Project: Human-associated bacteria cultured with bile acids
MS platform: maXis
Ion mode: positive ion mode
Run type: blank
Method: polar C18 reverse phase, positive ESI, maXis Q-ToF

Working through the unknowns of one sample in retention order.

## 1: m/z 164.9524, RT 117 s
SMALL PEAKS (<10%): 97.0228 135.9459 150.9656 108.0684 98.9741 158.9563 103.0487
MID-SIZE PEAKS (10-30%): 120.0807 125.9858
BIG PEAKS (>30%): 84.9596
Reads as inorganic or metal-containing ion.

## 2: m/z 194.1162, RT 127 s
SMALL PEAKS (<10%): 128.9623 132.9049 158.9693 146.9771 170.9416 100.9318 171.9210 133.9682 151.9509 182.9088 112.9893 117.9434 85.0386 135.1042 89.0383 [C7H5+ loss of C4H11NO2] 186.9377
MID-SIZE PEAKS (10-30%): 194.1139 82.9317 134.9269 136.0485 146.9385 125.1049 108.0515 137.0473
BIG PEAKS (>30%): 135.0438 [C8H7O2+ loss of C3H9N] 107.0487 [C7H7O+ loss of C4H9NO]
Ion formula C11H16NO2+; adduct and structure open. This scan alone may not settle the call.

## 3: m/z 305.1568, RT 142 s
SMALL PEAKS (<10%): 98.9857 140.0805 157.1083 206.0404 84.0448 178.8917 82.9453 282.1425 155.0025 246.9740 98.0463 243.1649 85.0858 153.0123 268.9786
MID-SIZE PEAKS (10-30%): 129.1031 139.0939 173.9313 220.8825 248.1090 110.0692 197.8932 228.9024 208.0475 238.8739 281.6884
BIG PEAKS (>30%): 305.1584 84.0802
Fragments with one fitting formula: 84.0802 C5H10N+, 84.0448 C4H6NO+. Possible markers: 84.0802 (lysine or pipecolate immonium), 84.0448 (glutamate or glutamine fragment).

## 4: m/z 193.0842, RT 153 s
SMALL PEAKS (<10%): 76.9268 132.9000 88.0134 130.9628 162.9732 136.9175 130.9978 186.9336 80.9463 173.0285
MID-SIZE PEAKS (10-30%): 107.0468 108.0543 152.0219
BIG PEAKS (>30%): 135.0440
Best ion formula, uncertain: C9H14NaO3+. This scan alone may not settle the call.

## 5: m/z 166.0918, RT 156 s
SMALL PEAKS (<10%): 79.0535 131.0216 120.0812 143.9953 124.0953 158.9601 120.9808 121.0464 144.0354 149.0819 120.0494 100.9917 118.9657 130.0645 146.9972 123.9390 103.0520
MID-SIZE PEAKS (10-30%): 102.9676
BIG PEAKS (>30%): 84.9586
Not annotated.

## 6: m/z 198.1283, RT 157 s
SMALL PEAKS (<10%): 84.9593 111.9845 176.9806 170.0240 154.0694 133.0337 117.9284 117.0026 155.0832 114.9463 81.0362 79.0561 106.9902 112.9186 156.9850 122.9443 138.9510 189.0800 169.9721
MID-SIZE PEAKS (10-30%): 92.0565 125.0037
BIG PEAKS (>30%): 91.0539 [C7H7+ loss of C7H9N]
Best ion formula, uncertain: C14H16N+.

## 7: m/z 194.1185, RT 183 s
SMALL PEAKS (<10%): 159.0127 134.8994 138.0449 123.0481 113.9671 149.0219 131.9216 97.9915 118.9135 78.9246 151.9357 165.0602 134.9836 170.9592 80.9926 134.9435 109.0548 100.9901 185.9269 153.0236 127.0048 132.9676 120.0812
MID-SIZE PEAKS (10-30%): 136.0480 108.0537 81.0345 [C5H5O+ loss of C6H11NO]
BIG PEAKS (>30%): 107.0496 [C7H7O+ loss of C4H9NO] 135.0438 [C8H7O2+ loss of C3H9N]
Best ion formula, uncertain: C11H16NO2+. This scan alone may not settle the call.

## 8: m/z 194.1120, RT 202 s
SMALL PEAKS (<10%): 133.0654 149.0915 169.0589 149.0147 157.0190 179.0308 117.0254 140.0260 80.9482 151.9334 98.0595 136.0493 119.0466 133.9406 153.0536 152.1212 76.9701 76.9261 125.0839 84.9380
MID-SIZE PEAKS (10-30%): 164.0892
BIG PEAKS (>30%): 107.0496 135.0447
Fragments with one fitting formula: 149.0915 C5H13N2O3+.
